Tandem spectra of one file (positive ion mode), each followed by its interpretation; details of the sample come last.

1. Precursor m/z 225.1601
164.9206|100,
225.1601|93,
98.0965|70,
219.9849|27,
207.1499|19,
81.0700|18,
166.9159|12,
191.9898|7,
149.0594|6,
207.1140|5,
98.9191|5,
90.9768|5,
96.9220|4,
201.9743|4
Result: Ion formula probably C12H21N2O2+. tR 70 s.

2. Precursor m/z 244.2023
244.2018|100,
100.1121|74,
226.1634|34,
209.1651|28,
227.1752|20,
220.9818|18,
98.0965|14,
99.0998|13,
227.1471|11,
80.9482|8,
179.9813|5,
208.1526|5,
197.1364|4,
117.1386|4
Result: Ion C12H26N3O2+, likely [M+H]+ of C12H25N3O2; structure open. Estimated probability 0.81. tR 71 s.
Peaks:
  98.0965 C6H12N+
  100.1121 C6H14N+
  117.1386 C6H17N2+
  209.1651 C12H21N2O+
  227.1752 C12H23N2O2+
  244.2018 C12H26N3O2+ precursor
Ranked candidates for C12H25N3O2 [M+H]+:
  N'-(6-aminohexyl)hexanediamide, NCCCCCCNC(=O)CCCCC(N)=O: 27%
  other: 73%

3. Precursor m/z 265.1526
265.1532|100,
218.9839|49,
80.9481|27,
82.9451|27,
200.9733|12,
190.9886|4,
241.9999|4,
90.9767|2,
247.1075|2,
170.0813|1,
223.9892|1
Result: Composition C12H22N2NaO3+; not identified further. Another ion of the same compound would help confirm this. tR 71 s.

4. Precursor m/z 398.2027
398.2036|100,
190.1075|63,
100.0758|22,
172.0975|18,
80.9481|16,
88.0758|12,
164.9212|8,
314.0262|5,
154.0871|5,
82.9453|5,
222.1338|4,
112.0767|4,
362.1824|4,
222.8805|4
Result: Ion formula probably C16H32NO10+. Estimated probability 0.67. tR 74 s.
Peaks:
  88.0758 C4H10NO+
  100.0758 C5H10NO+
  112.0767 C6H10NO+
  154.0871 C8H12NO2+
  172.0975 C8H14NO3+
  190.1075 C8H16NO4+
  222.1338 C9H20NO5+
  362.1824 C16H28NO8+
  398.2036 C16H32NO10+ precursor

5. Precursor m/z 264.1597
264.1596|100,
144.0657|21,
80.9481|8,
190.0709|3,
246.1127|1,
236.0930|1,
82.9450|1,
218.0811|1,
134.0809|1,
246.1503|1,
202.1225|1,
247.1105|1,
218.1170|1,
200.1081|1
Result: Ion formula probably C15H22NO3+. Estimated probability 0.69. tR 79 s.
Peaks:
  134.0809 C5H12NO3+
  144.0657 C6H10NO3+
  264.1596 C15H22NO3+ precursor

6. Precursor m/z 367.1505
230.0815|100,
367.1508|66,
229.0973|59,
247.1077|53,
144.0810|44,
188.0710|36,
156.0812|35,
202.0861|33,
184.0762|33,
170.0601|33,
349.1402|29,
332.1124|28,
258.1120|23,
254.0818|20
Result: Precursor loses H2O to 349.1402, H2O + NH3 to 332.1124. Tentative formulas, best first: C17H23N2O7+, score 0.93. The first would be C17H22N2O7 as [M+H]+. If C17H23N2O7+: fragment formulas: 349.1402 C17H21N2O6+, 332.1124 C17H18NO6+, 258.1120 C15H16NO3+, 254.0818 C15H12NO3+, 247.1077 C13H15N2O3+, 230.0815 C13H12NO3+, 229.0973 C13H13N2O2+, 202.0861 C12H12NO2+, 188.0710 C11H10NO2+, 184.0762 C12H10NO+, 170.0601 C11H8NO+, 156.0812 C11H10N+, 144.0810 C10H10N+. tR 89 s.

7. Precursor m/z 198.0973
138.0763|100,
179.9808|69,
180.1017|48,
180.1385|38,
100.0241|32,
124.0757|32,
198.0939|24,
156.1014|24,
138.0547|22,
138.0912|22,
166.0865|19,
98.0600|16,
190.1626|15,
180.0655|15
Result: Precursor loses C2H4O2 to 138.0763. tR 92 s.

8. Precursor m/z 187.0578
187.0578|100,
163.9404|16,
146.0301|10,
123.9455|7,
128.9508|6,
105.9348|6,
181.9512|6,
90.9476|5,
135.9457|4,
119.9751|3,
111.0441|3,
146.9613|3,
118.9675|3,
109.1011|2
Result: Ion formula probably C6H12NaO5+. This spectrum alone may not be enough to confirm it. tR 93 s.

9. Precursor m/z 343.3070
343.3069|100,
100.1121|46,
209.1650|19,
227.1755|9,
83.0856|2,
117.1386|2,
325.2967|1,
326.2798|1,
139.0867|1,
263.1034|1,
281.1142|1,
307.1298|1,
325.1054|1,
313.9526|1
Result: [M+H]+ of C18H38N4O2; best candidate, uncertain: N,N'-bis(6-aminohexyl)hexanediamide, NCCCCCCNC(=O)CCCCC(=O)NCCCCCCN. Estimated probability 0.58. tR 98 s.
Peaks:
  83.0856 C6H11+
  100.1121 C6H14N+
  227.1755 C12H23N2O2+
  343.3069 C18H39N4O2+ precursor
Ranked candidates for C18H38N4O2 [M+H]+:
  N,N'-bis(6-aminohexyl)hexanediamide, NCCCCCCNC(=O)CCCCC(=O)NCCCCCCN: 58%
  other: 42%

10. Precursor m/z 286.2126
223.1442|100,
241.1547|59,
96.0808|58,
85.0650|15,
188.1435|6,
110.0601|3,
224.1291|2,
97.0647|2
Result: Ion formula probably C14H28N3O3+. Another ion of the same compound would help confirm this. Estimated probability 0.59. tR 102 s.
Peaks:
  85.0650 C5H9O+
  96.0808 C6H10N+
  188.1435 C13H18N+
  223.1442 C12H19N2O2+
  241.1547 C12H21N2O3+

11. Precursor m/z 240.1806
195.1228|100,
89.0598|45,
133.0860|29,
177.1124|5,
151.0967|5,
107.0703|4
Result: [M+NH4]+ of C10H22O5, probably 3,6,9,12-Tetraoxatetradecan-1-ol, CCOCCOCCOCCOCCO. Class: Organooxygen compounds. Estimated probability 0.73. tR 110 s.
Peaks:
  89.0598 C4H9O2+
  107.0703 C4H11O3+ from *OCCOCCO
  151.0967 C6H15O4+ from *OCCOCCOCCO
  177.1124 C8H17O4+
  195.1228 C8H19O5+
Ranked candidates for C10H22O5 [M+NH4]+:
  3,6,9,12-Tetraoxatetradecan-1-ol, CCOCCOCCOCCOCCO: 73%
  other: 27%

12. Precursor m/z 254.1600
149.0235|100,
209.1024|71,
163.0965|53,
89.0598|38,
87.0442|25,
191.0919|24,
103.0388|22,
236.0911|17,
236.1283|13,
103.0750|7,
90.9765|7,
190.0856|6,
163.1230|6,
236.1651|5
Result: Ion formula probably C10H24NO6+. Estimated probability 0.59. tR 111 s.
Peaks:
  87.0442 C4H7O2+
  89.0598 C4H9O2+
  103.0388 C4H7O3+
  103.0750 C5H11O2+
  163.0965 C7H15O4+
  191.0919 C8H15O5+
  209.1024 C8H17O6+

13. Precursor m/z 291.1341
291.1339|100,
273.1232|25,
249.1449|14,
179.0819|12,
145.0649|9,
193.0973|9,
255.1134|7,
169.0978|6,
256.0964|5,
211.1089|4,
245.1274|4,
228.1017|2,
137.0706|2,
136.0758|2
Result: Ion C15H19N2O4+, likely [M+H]+ of C15H18N2O4; structure open. Estimated probability 0.72. tR 114 s.
Peaks:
  136.0758 C8H10NO+
  137.0706 C7H9N2O+
  145.0649 C10H9O+
  169.0978 C8H13N2O2+
  179.0819 C9H11N2O2+
  193.0973 C10H13N2O2+
  211.1089 C10H15N2O3+
  228.1017 C14H14NO2+
  255.1134 C15H15N2O2+
  256.0964 C15H14NO3+
  273.1232 C15H17N2O3+
  291.1339 C15H19N2O4+ precursor

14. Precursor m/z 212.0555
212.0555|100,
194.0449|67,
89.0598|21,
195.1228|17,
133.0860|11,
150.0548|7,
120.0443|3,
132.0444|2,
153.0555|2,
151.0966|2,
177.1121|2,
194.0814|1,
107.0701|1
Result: Ion C9H10NO5+, likely [M+H]+ of C9H9NO5; structure open. Estimated probability 0.77. tR 115 s.
Peaks:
  120.0443 C7H6NO+
  150.0548 C8H8NO2+
  194.0449 C9H8NO4+
  212.0555 C9H10NO5+ precursor

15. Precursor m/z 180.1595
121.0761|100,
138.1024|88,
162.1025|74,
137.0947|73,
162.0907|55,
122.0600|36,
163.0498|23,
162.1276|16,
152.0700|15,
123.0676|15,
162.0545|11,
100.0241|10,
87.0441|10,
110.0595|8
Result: Unknown. tR 121 s.

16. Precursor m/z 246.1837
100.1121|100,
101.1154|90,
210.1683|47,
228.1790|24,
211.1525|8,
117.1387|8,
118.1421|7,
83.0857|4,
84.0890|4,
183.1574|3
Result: Fragments with one fitting formula: 100.1121 C6H14N+. tR 125 s.

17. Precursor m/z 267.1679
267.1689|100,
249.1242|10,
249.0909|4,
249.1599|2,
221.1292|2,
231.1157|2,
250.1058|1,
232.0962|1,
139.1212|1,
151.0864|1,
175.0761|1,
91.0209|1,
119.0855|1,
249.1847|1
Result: Composition C12H24N2NaO3+; not identified further. Another ion of the same compound would help confirm this. tR 126 s.

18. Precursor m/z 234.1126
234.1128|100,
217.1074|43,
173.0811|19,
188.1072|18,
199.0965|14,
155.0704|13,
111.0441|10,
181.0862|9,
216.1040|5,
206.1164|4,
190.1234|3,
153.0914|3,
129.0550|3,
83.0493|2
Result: Ion formula probably C13H16NO3+. tR 128 s.

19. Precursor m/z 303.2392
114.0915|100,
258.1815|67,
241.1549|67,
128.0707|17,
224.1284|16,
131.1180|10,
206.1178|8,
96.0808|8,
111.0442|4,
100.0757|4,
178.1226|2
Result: Precursor loses C2H7N to 258.1815. Fragments with one fitting formula: 131.1180 C6H15N2O+, 128.0707 C6H10NO2+, 114.0915 C6H12NO+, 96.0808 C6H10N+. Tentative formulas, best first: C14H31N4O3+, score 0.41. tR 131 s.

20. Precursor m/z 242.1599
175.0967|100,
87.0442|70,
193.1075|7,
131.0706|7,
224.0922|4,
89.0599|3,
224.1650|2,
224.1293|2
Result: Ion C9H24NO6+, likely [M+NH4]+ of C9H20O6; structure open. Estimated probability 0.75. tR 133 s.
Peaks:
  87.0442 C4H7O2+
  131.0706 C6H11O3+
  175.0967 C8H15O4+
  193.1075 C8H17O5+

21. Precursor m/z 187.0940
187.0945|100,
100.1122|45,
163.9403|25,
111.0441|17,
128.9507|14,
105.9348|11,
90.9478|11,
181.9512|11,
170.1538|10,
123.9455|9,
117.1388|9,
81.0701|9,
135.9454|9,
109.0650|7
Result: Composition C7H16NaO4+; not identified further. Another ion of the same compound would help confirm this. tR 134 s.

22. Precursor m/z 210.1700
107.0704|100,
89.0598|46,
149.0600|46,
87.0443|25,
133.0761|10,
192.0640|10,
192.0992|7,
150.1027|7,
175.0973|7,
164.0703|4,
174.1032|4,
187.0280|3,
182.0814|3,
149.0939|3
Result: Ion formula probably C9H24NO4+. Estimated probability 0.68. tR 135 s.
Peaks:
  87.0443 C4H7O2+
  89.0598 C4H9O2+
  107.0704 C4H11O3+

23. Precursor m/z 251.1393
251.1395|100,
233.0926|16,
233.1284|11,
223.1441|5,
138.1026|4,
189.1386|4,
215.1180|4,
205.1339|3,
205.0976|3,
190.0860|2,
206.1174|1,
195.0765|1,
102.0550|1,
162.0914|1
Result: Composition C13H19N2O3+; not identified further. Estimated probability 0.95. tR 136 s.
Peaks:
  102.0550 C4H8NO2+
  162.0914 C10H12NO+
  189.1386 C12H17N2+
  190.0860 C11H12NO2+
  195.0765 C9H11N2O3+
  205.0976 C11H13N2O2+
  205.1339 C12H17N2O+
  206.1174 C12H16NO2+
  215.1180 C13H15N2O+
  223.1441 C12H19N2O2+
  233.1284 C13H17N2O2+
  251.1395 C13H19N2O3+ precursor

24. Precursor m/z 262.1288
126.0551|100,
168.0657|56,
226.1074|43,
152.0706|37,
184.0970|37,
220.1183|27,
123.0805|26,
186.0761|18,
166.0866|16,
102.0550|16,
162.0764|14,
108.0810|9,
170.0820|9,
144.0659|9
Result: Ion C11H20NO6+, likely [M+H]+ of C11H19NO6; structure open. Estimated probability 0.85. tR 136 s.
Peaks:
  102.0550 C4H8NO2+
  108.0810 C7H10N+
  123.0805 C8H11O+
  126.0551 C6H8NO2+
  144.0659 C6H10NO3+
  152.0706 C8H10NO2+
  162.0764 C6H12NO4+
  166.0866 C9H12NO2+
  168.0657 C8H10NO3+
  170.0820 C8H12NO3+
  184.0970 C9H14NO3+
  186.0761 C8H12NO4+
  220.1183 C9H18NO5+
  226.1074 C11H16NO4+

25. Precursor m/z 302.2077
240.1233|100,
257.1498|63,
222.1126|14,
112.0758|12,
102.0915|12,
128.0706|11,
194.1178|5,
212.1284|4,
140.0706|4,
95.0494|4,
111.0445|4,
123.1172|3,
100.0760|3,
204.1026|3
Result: Ion formula probably C14H28N3O4+. This spectrum alone may not be enough to confirm it. Much of the strong signal is not assigned to this ion. tR 136 s.

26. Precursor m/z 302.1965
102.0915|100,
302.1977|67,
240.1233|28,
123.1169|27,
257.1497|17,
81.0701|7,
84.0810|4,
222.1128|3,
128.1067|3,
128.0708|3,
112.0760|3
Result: Ion C15H28NO5+, likely [M+H]+ of C15H27NO5; structure open. Estimated probability 0.79. tR 137 s.
Peaks:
  81.0701 C6H9+
  102.0915 C5H12NO+
  123.1169 C9H15+
  240.1233 C12H18NO4+
  302.1977 C15H28NO5+ precursor
Ranked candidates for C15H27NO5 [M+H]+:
  CC1(C)CC(OC(=O)CCC(=O)O)CC(C)(C)N1CCO: 47%
  CC(O)N1C(C)(C)CC(OC(=O)CCC(=O)O)CC1(C)C: 3%
  other: 50%

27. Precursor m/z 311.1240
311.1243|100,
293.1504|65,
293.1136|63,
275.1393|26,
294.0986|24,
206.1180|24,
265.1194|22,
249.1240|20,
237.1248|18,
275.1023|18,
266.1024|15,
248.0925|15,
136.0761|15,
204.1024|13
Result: Composition C14H19N2O6+; not identified further. Estimated probability 1.00. tR 139 s.
Peaks:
  136.0761 C8H10NO+
  204.1024 C12H14NO2+
  206.1180 C12H16NO2+
  248.0925 C13H14NO4+
  249.1240 C13H17N2O3+
  265.1194 C13H17N2O4+
  266.1024 C13H16NO5+
  275.1023 C14H15N2O4+
  293.1136 C14H17N2O5+
  294.0986 C14H16NO6+
  311.1243 C14H19N2O6+ precursor

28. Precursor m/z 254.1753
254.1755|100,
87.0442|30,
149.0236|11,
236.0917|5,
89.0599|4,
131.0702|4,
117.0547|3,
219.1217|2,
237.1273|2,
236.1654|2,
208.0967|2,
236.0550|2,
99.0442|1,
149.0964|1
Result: Ion formula probably C14H24NO3+. Estimated probability 0.76. tR 139 s.
Peaks:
  87.0442 C4H7O2+
  99.0442 C5H7O2+
  117.0547 C5H9O3+
  131.0702 C6H11O3+
  149.0964 C10H13O+
  236.1654 C14H22NO2+
  254.1755 C14H24NO3+ precursor

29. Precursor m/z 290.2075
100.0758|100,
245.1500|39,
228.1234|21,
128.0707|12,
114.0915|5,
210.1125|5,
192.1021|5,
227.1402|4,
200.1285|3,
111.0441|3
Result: Ion formula probably C13H28N3O4+. Estimated probability 0.55. tR 144 s.
Peaks:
  100.0758 C5H10NO+
  114.0915 C6H12NO+
  128.0707 C6H10NO2+
  245.1500 C11H21N2O4+

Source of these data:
Source given for the study: environmental samples
Mass spectrometer: Q Exactive
Setting: coral reef
Material: reef water dissolved organic matter
Data set: Moorea2021 Diel PearlJam Recharge
Keywords: Coral reefs, DOM
